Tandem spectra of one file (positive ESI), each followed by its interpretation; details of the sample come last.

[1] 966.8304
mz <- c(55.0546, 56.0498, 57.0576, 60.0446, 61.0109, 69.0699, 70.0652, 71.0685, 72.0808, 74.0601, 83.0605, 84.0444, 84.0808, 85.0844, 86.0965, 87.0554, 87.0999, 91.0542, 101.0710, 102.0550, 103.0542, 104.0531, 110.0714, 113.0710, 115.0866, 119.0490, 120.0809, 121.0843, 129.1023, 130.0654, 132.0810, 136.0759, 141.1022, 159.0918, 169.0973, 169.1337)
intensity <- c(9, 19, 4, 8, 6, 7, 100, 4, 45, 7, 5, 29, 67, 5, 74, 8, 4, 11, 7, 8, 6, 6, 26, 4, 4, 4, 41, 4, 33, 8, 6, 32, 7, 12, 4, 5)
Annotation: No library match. Formula: undetermined. Small ions: 159.0918 C10H11N2+, 141.1022 C7H13N2O+, 136.0759 C8H10NO+, 132.0810 C9H10N+, 130.0654 C9H8N+, 129.1023 C6H13N2O+, 120.0809 C8H10N+, 110.0714 C5H8N3+, 103.0542 C8H7+, 102.0550 C4H8NO2+, 101.0710 C4H9N2O+, 91.0542 C7H7+, 87.0554 C3H7N2O+, 86.0965 C5H12N+, 84.0808 C5H10N+, 84.0444 C4H6NO+, 83.0605 C4H7N2+, 74.0601 C3H8NO+, 72.0808 C4H10N+, 70.0652 C4H8N+, 69.0699 C5H9+, 60.0446 C2H6NO+, 56.0498 C3H6N+, 55.0546 C4H7+. Retention time: 298 s.

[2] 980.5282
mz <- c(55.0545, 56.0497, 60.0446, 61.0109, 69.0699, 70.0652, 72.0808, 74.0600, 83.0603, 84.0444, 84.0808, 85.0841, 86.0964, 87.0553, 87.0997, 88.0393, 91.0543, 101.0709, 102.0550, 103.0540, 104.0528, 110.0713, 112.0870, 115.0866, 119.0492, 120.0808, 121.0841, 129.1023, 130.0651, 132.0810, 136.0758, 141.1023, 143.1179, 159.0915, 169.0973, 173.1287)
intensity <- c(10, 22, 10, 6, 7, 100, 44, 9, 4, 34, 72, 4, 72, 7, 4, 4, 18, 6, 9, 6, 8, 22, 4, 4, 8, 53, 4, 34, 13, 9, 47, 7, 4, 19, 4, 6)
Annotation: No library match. Formula: undetermined. Small ions: 173.1287 C8H17N2O2+, 159.0915 C10H11N2+, 141.1023 C7H13N2O+, 136.0758 C8H10NO+, 132.0810 C9H10N+, 130.0651 C9H8N+, 129.1023 C6H13N2O+, 120.0808 C8H10N+, 110.0713 C5H8N3+, 103.0540 C8H7+, 102.0550 C4H8NO2+, 101.0709 C4H9N2O+, 91.0543 C7H7+, 87.0553 C3H7N2O+, 86.0964 C5H12N+, 84.0808 C5H10N+, 84.0444 C4H6NO+, 74.0600 C3H8NO+, 72.0808 C4H10N+, 70.0652 C4H8N+, 69.0699 C5H9+, 60.0446 C2H6NO+, 56.0497 C3H6N+, 55.0545 C4H7+. Retention time: 297 s.

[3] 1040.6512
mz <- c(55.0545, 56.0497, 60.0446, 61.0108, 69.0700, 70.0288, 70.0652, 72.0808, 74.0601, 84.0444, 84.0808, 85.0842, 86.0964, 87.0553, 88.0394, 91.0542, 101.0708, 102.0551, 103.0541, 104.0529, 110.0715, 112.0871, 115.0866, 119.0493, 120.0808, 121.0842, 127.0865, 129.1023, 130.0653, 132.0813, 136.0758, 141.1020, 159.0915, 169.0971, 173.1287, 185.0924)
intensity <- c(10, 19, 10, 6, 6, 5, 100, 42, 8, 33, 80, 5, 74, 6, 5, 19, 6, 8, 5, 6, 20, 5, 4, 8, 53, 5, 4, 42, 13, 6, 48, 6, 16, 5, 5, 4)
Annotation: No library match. Formula: undetermined. Small ions: 173.1287 C8H17N2O2+, 169.0971 C8H13N2O2+, 159.0915 C10H11N2+, 141.1020 C7H13N2O+, 136.0758 C8H10NO+, 132.0813 C9H10N+, 130.0653 C9H8N+, 129.1023 C6H13N2O+, 120.0808 C8H10N+, 112.0871 C5H10N3+, 110.0715 C5H8N3+, 103.0541 C8H7+, 102.0551 C4H8NO2+, 101.0708 C4H9N2O+, 91.0542 C7H7+, 87.0553 C3H7N2O+, 86.0964 C5H12N+, 84.0808 C5H10N+, 84.0444 C4H6NO+, 74.0601 C3H8NO+, 72.0808 C4H10N+, 70.0652 C4H8N+, 69.0700 C5H9+, 60.0446 C2H6NO+, 56.0497 C3H6N+, 55.0545 C4H7+. Retention time: 297 s.

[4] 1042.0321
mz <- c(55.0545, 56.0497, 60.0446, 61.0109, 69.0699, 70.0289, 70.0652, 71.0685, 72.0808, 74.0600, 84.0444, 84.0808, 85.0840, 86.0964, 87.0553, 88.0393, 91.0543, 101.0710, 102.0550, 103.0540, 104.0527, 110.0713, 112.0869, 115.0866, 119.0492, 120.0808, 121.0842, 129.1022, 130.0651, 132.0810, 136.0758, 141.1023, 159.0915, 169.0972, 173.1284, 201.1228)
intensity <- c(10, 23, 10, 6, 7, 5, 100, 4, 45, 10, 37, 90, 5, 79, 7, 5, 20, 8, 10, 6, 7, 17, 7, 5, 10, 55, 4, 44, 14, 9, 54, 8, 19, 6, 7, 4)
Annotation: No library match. Formula: undetermined. Small ions: 173.1284 C8H17N2O2+, 169.0972 C8H13N2O2+, 159.0915 C10H11N2+, 141.1023 C7H13N2O+, 136.0758 C8H10NO+, 132.0810 C9H10N+, 130.0651 C9H8N+, 129.1022 C6H13N2O+, 120.0808 C8H10N+, 112.0869 C5H10N3+, 110.0713 C5H8N3+, 103.0540 C8H7+, 102.0550 C4H8NO2+, 101.0710 C4H9N2O+, 91.0543 C7H7+, 87.0553 C3H7N2O+, 86.0964 C5H12N+, 84.0808 C5H10N+, 84.0444 C4H6NO+, 74.0600 C3H8NO+, 72.0808 C4H10N+, 70.0652 C4H8N+, 69.0699 C5H9+, 60.0446 C2H6NO+, 56.0497 C3H6N+, 55.0545 C4H7+. Retention time: 295 s.

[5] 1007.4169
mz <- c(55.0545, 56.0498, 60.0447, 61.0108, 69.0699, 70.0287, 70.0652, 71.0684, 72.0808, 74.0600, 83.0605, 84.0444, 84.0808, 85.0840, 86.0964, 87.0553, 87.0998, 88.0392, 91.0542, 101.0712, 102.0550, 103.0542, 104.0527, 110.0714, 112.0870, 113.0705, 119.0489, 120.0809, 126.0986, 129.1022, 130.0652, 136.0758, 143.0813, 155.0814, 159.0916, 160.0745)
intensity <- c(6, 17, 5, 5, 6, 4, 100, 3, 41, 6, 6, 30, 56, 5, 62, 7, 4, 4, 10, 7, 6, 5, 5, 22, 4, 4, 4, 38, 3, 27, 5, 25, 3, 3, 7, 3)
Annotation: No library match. Formula: undetermined. Small ions: 159.0916 C10H11N2+, 136.0758 C8H10NO+, 129.1022 C6H13N2O+, 120.0809 C8H10N+, 110.0714 C5H8N3+, 102.0550 C4H8NO2+, 101.0712 C4H9N2O+, 91.0542 C7H7+, 87.0553 C3H7N2O+, 86.0964 C5H12N+, 84.0808 C5H10N+, 84.0444 C4H6NO+, 83.0605 C4H7N2+, 74.0600 C3H8NO+, 72.0808 C4H10N+, 70.0652 C4H8N+, 69.0699 C5H9+, 60.0447 C2H6NO+, 56.0498 C3H6N+, 55.0545 C4H7+. Retention time: 298 s.

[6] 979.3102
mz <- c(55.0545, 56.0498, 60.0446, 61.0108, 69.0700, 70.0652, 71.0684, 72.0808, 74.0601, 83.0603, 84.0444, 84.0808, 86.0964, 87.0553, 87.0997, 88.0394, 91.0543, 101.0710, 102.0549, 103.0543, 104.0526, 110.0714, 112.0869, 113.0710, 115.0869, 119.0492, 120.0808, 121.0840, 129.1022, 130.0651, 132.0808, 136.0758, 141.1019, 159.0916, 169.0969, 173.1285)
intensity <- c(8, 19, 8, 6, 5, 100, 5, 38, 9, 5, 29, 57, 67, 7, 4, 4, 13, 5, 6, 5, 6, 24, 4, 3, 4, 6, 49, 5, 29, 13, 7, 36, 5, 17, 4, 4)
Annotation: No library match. Formula: undetermined. Small ions: 159.0916 C10H11N2+, 136.0758 C8H10NO+, 132.0808 C9H10N+, 130.0651 C9H8N+, 129.1022 C6H13N2O+, 120.0808 C8H10N+, 110.0714 C5H8N3+, 103.0543 C8H7+, 102.0549 C4H8NO2+, 101.0710 C4H9N2O+, 91.0543 C7H7+, 87.0553 C3H7N2O+, 86.0964 C5H12N+, 84.0808 C5H10N+, 84.0444 C4H6NO+, 83.0603 C4H7N2+, 74.0601 C3H8NO+, 72.0808 C4H10N+, 70.0652 C4H8N+, 60.0446 C2H6NO+, 56.0498 C3H6N+, 55.0545 C4H7+. Retention time: 296 s.

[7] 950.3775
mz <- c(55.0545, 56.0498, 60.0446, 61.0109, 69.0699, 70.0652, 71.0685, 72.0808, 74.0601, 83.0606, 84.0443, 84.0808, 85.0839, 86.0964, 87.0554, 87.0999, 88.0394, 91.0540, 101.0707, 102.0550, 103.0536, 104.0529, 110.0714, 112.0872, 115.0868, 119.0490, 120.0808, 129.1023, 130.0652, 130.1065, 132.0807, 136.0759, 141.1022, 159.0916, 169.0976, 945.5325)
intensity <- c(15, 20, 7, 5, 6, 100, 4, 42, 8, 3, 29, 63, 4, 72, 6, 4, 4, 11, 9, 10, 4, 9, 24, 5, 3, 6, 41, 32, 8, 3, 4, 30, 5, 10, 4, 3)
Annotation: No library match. Formula: undetermined. Small ions: 159.0916 C10H11N2+, 136.0759 C8H10NO+, 130.0652 C9H8N+, 129.1023 C6H13N2O+, 120.0808 C8H10N+, 110.0714 C5H8N3+, 102.0550 C4H8NO2+, 101.0707 C4H9N2O+, 91.0540 C7H7+, 87.0554 C3H7N2O+, 86.0964 C5H12N+, 84.0808 C5H10N+, 84.0443 C4H6NO+, 74.0601 C3H8NO+, 72.0808 C4H10N+, 70.0652 C4H8N+, 69.0699 C5H9+, 60.0446 C2H6NO+, 56.0498 C3H6N+, 55.0545 C4H7+. Retention time: 295 s.

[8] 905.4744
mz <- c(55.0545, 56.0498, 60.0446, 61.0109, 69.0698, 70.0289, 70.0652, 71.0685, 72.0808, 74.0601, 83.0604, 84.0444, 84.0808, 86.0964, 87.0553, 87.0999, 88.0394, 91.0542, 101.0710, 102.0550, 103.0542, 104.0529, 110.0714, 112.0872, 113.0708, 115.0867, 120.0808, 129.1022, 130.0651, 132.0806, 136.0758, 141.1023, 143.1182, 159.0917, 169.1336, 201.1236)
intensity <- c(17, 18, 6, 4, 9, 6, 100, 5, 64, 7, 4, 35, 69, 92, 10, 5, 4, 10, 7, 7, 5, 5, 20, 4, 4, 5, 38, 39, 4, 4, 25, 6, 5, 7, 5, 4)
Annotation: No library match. Formula: undetermined. Small ions: 159.0917 C10H11N2+, 143.1182 C7H15N2O+, 141.1023 C7H13N2O+, 136.0758 C8H10NO+, 129.1022 C6H13N2O+, 120.0808 C8H10N+, 110.0714 C5H8N3+, 102.0550 C4H8NO2+, 101.0710 C4H9N2O+, 91.0542 C7H7+, 87.0553 C3H7N2O+, 86.0964 C5H12N+, 84.0808 C5H10N+, 84.0444 C4H6NO+, 74.0601 C3H8NO+, 72.0808 C4H10N+, 70.0652 C4H8N+, 70.0289 C3H4NO+, 69.0698 C5H9+, 60.0446 C2H6NO+, 56.0498 C3H6N+, 55.0545 C4H7+. Retention time: 293 s.

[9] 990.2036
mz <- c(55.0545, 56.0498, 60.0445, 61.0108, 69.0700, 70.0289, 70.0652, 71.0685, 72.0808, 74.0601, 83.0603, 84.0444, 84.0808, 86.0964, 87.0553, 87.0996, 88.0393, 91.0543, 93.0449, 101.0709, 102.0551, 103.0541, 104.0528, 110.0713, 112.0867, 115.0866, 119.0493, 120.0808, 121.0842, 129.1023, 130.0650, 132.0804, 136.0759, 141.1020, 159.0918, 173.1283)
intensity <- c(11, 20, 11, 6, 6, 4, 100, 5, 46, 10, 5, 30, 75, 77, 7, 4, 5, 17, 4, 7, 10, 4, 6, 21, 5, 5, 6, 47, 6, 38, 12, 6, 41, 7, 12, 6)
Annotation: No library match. Formula: undetermined. Small ions: 159.0918 C10H11N2+, 141.1020 C7H13N2O+, 136.0759 C8H10NO+, 132.0804 C9H10N+, 130.0650 C9H8N+, 129.1023 C6H13N2O+, 120.0808 C8H10N+, 112.0867 C5H10N3+, 110.0713 C5H8N3+, 102.0551 C4H8NO2+, 101.0709 C4H9N2O+, 91.0543 C7H7+, 88.0393 C3H6NO2+, 87.0553 C3H7N2O+, 86.0964 C5H12N+, 84.0808 C5H10N+, 84.0444 C4H6NO+, 74.0601 C3H8NO+, 72.0808 C4H10N+, 70.0652 C4H8N+, 69.0700 C5H9+, 60.0445 C2H6NO+, 56.0498 C3H6N+, 55.0545 C4H7+. Retention time: 295 s.

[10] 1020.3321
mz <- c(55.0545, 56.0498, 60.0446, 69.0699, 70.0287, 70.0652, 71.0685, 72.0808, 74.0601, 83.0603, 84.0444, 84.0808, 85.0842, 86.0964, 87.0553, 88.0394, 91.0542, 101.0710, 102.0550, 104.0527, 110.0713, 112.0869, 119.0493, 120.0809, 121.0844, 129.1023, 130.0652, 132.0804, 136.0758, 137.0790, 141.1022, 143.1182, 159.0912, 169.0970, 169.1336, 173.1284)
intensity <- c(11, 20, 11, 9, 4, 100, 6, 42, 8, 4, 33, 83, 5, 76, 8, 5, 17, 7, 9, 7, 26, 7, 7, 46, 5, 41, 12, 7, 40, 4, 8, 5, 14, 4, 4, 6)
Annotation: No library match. Formula: undetermined. Small ions: 173.1284 C8H17N2O2+, 159.0912 C10H11N2+, 141.1022 C7H13N2O+, 136.0758 C8H10NO+, 132.0804 C9H10N+, 130.0652 C9H8N+, 129.1023 C6H13N2O+, 120.0809 C8H10N+, 112.0869 C5H10N3+, 110.0713 C5H8N3+, 102.0550 C4H8NO2+, 101.0710 C4H9N2O+, 91.0542 C7H7+, 88.0394 C3H6NO2+, 87.0553 C3H7N2O+, 86.0964 C5H12N+, 84.0808 C5H10N+, 84.0444 C4H6NO+, 74.0601 C3H8NO+, 72.0808 C4H10N+, 70.0652 C4H8N+, 69.0699 C5H9+, 60.0446 C2H6NO+, 56.0498 C3H6N+, 55.0545 C4H7+. Retention time: 296 s.

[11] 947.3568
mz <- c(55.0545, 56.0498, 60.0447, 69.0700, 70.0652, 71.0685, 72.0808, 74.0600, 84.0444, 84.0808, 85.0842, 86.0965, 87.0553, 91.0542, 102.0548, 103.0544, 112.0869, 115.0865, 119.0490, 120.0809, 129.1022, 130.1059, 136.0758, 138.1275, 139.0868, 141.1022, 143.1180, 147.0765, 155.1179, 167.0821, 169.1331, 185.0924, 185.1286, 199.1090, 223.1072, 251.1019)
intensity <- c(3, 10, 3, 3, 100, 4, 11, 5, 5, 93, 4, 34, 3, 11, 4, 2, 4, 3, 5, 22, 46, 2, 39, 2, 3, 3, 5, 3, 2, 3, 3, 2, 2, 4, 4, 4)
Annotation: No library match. Formula: undetermined. Small ions: 136.0758 C8H10NO+, 129.1022 C6H13N2O+, 120.0809 C8H10N+, 91.0542 C7H7+, 86.0965 C5H12N+, 84.0808 C5H10N+, 72.0808 C4H10N+, 70.0652 C4H8N+, 56.0498 C3H6N+. Retention time: 271 s.

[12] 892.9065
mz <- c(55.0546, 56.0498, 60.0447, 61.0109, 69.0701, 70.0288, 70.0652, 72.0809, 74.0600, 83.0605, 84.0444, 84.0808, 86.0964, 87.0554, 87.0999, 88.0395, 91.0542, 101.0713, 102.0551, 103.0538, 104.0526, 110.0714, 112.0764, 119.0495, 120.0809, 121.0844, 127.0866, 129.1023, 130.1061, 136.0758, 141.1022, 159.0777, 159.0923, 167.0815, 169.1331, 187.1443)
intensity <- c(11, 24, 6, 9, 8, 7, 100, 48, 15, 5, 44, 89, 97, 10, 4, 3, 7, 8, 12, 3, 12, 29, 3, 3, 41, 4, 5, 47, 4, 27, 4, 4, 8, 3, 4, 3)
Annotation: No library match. Formula: undetermined. Small ions: 159.0923 C10H11N2+, 136.0758 C8H10NO+, 129.1023 C6H13N2O+, 120.0809 C8H10N+, 110.0714 C5H8N3+, 102.0551 C4H8NO2+, 101.0713 C4H9N2O+, 91.0542 C7H7+, 87.0554 C3H7N2O+, 86.0964 C5H12N+, 84.0808 C5H10N+, 84.0444 C4H6NO+, 83.0605 C4H7N2+, 74.0600 C3H8NO+, 72.0809 C4H10N+, 70.0652 C4H8N+, 70.0288 C3H4NO+, 69.0701 C5H9+, 60.0447 C2H6NO+, 56.0498 C3H6N+, 55.0546 C4H7+. Retention time: 298 s.

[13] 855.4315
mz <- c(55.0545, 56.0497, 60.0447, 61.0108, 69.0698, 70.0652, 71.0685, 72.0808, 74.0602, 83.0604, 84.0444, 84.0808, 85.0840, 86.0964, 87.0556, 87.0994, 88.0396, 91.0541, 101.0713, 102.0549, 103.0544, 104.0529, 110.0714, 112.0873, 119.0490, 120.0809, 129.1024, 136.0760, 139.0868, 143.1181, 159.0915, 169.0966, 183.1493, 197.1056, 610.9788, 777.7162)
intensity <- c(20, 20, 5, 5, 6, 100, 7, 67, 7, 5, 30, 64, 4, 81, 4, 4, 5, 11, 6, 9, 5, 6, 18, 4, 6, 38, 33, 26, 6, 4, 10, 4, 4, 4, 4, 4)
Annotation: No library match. Formula: undetermined. Small ions: 159.0915 C10H11N2+, 139.0868 C7H11N2O+, 136.0760 C8H10NO+, 129.1024 C6H13N2O+, 120.0809 C8H10N+, 110.0714 C5H8N3+, 103.0544 C8H7+, 102.0549 C4H8NO2+, 101.0713 C4H9N2O+, 91.0541 C7H7+, 86.0964 C5H12N+, 84.0808 C5H10N+, 84.0444 C4H6NO+, 74.0602 C3H8NO+, 72.0808 C4H10N+, 70.0652 C4H8N+, 69.0698 C5H9+, 60.0447 C2H6NO+, 56.0497 C3H6N+, 55.0545 C4H7+. Retention time: 295 s.

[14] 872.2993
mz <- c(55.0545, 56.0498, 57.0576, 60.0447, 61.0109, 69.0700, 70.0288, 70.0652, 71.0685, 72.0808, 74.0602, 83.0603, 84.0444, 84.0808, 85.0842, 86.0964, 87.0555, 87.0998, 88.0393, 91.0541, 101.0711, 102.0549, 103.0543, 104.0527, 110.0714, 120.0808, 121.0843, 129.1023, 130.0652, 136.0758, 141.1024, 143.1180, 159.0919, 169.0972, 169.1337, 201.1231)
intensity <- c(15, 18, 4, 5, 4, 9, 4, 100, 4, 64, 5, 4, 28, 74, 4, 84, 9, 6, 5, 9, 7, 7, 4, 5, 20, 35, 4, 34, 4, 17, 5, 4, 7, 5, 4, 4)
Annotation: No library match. Formula: undetermined. Small ions: 159.0919 C10H11N2+, 136.0758 C8H10NO+, 129.1023 C6H13N2O+, 120.0808 C8H10N+, 110.0714 C5H8N3+, 102.0549 C4H8NO2+, 101.0711 C4H9N2O+, 91.0541 C7H7+, 87.0555 C3H7N2O+, 86.0964 C5H12N+, 84.0808 C5H10N+, 84.0444 C4H6NO+, 74.0602 C3H8NO+, 72.0808 C4H10N+, 70.0652 C4H8N+, 69.0700 C5H9+, 60.0447 C2H6NO+, 56.0498 C3H6N+, 55.0545 C4H7+. Retention time: 294 s.

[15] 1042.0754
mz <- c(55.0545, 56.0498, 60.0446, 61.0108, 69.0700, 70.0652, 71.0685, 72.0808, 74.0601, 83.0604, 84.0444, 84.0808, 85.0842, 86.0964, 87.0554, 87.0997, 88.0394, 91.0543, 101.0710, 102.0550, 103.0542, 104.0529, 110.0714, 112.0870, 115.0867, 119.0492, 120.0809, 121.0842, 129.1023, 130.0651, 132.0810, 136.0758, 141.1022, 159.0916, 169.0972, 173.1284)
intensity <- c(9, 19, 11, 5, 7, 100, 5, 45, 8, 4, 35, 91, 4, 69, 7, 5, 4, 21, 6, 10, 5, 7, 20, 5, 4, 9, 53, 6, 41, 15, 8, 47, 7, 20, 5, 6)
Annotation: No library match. Formula: undetermined. Small ions: 173.1284 C8H17N2O2+, 169.0972 C8H13N2O2+, 159.0916 C10H11N2+, 141.1022 C7H13N2O+, 136.0758 C8H10NO+, 132.0810 C9H10N+, 130.0651 C9H8N+, 129.1023 C6H13N2O+, 120.0809 C8H10N+, 112.0870 C5H10N3+, 110.0714 C5H8N3+, 103.0542 C8H7+, 102.0550 C4H8NO2+, 101.0710 C4H9N2O+, 91.0543 C7H7+, 87.0554 C3H7N2O+, 86.0964 C5H12N+, 84.0808 C5H10N+, 84.0444 C4H6NO+, 74.0601 C3H8NO+, 72.0808 C4H10N+, 70.0652 C4H8N+, 69.0700 C5H9+, 60.0446 C2H6NO+, 56.0498 C3H6N+, 55.0545 C4H7+. Retention time: 297 s.

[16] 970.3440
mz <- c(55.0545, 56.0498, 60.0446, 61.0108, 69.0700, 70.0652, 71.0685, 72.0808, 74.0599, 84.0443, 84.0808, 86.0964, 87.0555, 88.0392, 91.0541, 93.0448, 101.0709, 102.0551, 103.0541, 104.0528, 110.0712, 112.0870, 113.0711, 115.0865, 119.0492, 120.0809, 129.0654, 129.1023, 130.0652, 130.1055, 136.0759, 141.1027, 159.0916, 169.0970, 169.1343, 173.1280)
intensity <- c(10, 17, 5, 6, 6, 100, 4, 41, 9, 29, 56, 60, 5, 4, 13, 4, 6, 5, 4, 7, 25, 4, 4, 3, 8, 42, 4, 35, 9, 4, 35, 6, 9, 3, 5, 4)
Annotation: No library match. Formula: undetermined. Small ions: 159.0916 C10H11N2+, 141.1027 C7H13N2O+, 136.0759 C8H10NO+, 130.0652 C9H8N+, 129.1023 C6H13N2O+, 120.0809 C8H10N+, 110.0712 C5H8N3+, 102.0551 C4H8NO2+, 101.0709 C4H9N2O+, 91.0541 C7H7+, 86.0964 C5H12N+, 84.0808 C5H10N+, 84.0443 C4H6NO+, 74.0599 C3H8NO+, 72.0808 C4H10N+, 70.0652 C4H8N+, 69.0700 C5H9+, 56.0498 C3H6N+, 55.0545 C4H7+. Retention time: 296 s.

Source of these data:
Sample origin: Mus musculus
Acquired on: Q Exactive
Study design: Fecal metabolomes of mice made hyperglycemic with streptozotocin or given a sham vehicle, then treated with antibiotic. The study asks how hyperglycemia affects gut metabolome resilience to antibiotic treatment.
Material: feces
Strain: C57BL/6J
Method: Q Exactive
Project: Hyperglycemic Gut Antibiotic Resilience
